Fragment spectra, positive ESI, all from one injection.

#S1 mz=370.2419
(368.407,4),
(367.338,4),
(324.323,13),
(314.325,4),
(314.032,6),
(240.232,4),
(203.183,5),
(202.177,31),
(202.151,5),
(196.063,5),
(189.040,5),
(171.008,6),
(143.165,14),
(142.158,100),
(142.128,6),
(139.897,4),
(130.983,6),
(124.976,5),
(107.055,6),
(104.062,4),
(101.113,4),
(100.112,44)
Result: No formula scored well. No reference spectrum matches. Retention 364 s.

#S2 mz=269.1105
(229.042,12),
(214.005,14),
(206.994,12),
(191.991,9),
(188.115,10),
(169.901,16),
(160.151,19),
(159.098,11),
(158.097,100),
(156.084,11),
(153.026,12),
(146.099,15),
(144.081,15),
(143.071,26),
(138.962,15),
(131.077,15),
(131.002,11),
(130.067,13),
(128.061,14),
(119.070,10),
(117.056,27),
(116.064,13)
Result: Ion formula probably C16H17N2S+. Retention 244 s.

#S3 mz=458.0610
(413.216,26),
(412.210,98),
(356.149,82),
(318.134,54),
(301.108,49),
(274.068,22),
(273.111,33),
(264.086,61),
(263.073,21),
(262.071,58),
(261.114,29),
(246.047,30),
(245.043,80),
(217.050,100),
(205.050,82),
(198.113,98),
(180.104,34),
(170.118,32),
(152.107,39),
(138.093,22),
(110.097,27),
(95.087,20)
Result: No formula scored well. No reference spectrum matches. Retention 287 s.

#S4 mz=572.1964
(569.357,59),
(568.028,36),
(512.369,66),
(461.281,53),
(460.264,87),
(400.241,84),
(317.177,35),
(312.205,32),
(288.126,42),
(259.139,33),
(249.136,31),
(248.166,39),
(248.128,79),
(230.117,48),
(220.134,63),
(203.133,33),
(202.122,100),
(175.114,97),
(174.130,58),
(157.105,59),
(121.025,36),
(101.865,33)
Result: Ion formula probably C25H34NO14+. A better scan would help confirm this. Retention 489 s.

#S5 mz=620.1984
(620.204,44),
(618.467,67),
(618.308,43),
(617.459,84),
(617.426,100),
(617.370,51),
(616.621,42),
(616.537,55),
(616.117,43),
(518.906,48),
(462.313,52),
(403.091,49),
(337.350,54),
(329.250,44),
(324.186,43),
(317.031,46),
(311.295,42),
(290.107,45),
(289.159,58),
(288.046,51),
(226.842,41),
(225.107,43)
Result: Ion formula probably C27H35NNaO14+. This ion alone may not settle the call. Retention 477 s.

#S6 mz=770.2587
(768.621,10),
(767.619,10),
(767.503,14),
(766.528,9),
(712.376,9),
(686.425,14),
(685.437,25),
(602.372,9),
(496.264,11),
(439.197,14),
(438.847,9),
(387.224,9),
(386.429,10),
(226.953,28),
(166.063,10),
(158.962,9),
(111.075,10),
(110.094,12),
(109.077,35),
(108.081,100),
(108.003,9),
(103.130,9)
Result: No formula scored well. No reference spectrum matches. Retention 511 s.

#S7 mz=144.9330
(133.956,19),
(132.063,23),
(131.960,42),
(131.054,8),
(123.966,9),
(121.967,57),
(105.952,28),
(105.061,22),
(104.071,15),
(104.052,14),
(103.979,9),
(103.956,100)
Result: Reads as inorganic or metal-containing ion. Retention 530 s.

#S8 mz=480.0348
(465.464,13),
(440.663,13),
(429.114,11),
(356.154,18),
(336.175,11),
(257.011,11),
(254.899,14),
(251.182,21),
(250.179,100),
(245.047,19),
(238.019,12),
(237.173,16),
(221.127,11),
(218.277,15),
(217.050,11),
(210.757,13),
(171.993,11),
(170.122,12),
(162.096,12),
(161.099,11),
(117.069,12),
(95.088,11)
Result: The ion is C21H20BrN3NaO2S+. A better scan would help confirm this. Some main peaks are unassigned, so the spectrum may be mixed. Retention 287 s.

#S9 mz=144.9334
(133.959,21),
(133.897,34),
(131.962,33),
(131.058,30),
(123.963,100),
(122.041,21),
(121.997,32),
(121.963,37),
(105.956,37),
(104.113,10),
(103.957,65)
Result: Reads as inorganic or metal-containing ion. Retention 493 s.

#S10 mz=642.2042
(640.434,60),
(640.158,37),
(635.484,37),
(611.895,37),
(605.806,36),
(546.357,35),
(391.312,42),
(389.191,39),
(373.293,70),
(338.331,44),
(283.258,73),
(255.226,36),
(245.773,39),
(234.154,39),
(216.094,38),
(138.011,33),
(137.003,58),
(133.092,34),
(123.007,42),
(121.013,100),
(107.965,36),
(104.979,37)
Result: Ion formula probably C28H36NO16+. A better scan would help confirm this. Retention 476 s.

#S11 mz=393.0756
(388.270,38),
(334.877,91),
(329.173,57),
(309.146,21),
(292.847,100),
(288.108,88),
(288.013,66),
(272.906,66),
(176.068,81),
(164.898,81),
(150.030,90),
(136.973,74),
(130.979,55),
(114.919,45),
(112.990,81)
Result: Ion formula probably C20H14ClN4O3+. A better scan would help confirm this. Retention 189 s.

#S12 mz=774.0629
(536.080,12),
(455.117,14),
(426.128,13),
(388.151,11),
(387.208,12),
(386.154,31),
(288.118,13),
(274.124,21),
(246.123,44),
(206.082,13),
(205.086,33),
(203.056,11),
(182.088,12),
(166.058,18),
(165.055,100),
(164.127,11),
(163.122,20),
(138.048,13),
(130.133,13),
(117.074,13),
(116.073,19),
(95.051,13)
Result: No formula scored well. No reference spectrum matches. Retention 231 s.

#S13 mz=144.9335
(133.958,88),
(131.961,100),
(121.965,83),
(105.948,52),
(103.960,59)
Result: Reads as inorganic or metal-containing ion. Retention 404 s.

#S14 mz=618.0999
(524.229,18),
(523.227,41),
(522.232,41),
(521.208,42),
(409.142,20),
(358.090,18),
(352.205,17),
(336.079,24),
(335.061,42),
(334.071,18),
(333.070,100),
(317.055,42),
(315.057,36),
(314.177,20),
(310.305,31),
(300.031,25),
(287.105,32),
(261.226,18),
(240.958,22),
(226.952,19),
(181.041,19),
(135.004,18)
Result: Ion formula probably C29H27Cl3N3O6+. A better scan would help confirm this. Retention 540 s.
Structure candidates for C29H26Cl3N3O6 [M+H]+, most likely first: CC(C)(O)c1onc(-c2c(Cl)cccc2Cl)c1COc1ccc(C2(O)CCN(c3ccc(C(=O)O)cn3)C2)c(Cl)c1 0.13; CC(C)(O)c1onc(-c2cccc(Cl)c2Cl)c1COc1ccc(C2(O)CCN(c3ccc(C(=O)O)cn3)C2)c(Cl)c1 0.11; none of these 0.76
Peaks: 135.004 C2H3N2O5+; 226.952 C6H5Cl2O5+; 240.958 C9H3Cl2N2O2+; 314.177 C19H24NO3+

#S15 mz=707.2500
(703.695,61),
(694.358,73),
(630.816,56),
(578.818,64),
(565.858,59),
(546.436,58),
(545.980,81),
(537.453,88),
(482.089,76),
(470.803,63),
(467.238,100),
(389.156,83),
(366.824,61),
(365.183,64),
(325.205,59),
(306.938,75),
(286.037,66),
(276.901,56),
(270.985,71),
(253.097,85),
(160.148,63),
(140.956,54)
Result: Ion formula probably C32H44NaO16+. Retention 394 s.

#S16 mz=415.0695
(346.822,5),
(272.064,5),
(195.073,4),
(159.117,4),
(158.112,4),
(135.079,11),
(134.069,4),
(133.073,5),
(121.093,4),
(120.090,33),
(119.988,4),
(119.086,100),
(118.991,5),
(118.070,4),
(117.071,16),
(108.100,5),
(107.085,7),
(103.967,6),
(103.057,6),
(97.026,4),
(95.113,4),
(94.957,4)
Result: Formula candidates: C18H15N4O6S+, score 0.09. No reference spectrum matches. Retention 320 s.

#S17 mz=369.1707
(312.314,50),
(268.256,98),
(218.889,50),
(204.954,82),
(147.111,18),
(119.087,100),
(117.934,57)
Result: [M+H-H2O]+ of C22H26O6; a weak lead is Tofogliflozin, CCc1ccc(Cc2ccc3c(c2)C2(OC3)OC(CO)C(O)C(O)C2O)cc1 or something close to it. Retention 432 s.

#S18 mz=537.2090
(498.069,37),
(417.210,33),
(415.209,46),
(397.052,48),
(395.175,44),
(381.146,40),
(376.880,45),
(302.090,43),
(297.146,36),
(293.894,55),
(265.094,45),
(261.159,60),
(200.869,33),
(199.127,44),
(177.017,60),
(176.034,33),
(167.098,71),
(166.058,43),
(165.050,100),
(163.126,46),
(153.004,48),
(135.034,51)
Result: [M+Na]+ of C29H30N4O5; probably CC(C)C(NC(=O)C1Cc2c([nH]c3ccccc23)C2c3ccccc3C(=O)N12)C(=O)N1CCCC1C(=O)O or a near isomer. A better scan would help confirm this. Retention 275 s.
Structure candidates for C29H30N4O5 [M+Na]+, most likely first: CC(C)C(NC(=O)C1Cc2c([nH]c3ccccc23)C2c3ccccc3C(=O)N12)C(=O)N1CCCC1C(=O)O 0.74; none of these 0.26
Peaks: 165.050 C4H9N2O5+; 166.058 C5H9N3NaO2+; 397.052 C19H10N4NaO5+

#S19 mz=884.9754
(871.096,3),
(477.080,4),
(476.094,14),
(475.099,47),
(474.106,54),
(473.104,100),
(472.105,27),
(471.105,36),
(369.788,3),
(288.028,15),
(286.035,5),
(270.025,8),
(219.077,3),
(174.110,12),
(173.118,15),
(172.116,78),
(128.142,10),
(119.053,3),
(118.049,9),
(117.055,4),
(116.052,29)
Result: No formula scored well. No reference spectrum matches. Retention 466 s.

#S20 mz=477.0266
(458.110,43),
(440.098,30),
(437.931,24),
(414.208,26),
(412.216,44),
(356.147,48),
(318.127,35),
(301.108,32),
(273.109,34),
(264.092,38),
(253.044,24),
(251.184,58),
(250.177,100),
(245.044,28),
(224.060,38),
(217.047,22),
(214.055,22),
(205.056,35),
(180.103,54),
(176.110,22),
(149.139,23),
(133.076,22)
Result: No formula scored well. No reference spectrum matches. Retention 289 s.

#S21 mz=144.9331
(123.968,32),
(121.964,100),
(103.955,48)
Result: Reads as inorganic or metal-containing ion. Retention 436 s.

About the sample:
MS platform: maXis
Run type: standard
Material: natural product library compound MLS000517276
Method: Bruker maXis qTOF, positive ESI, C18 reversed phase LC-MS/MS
Study: NIH Natural Products Library
Accession: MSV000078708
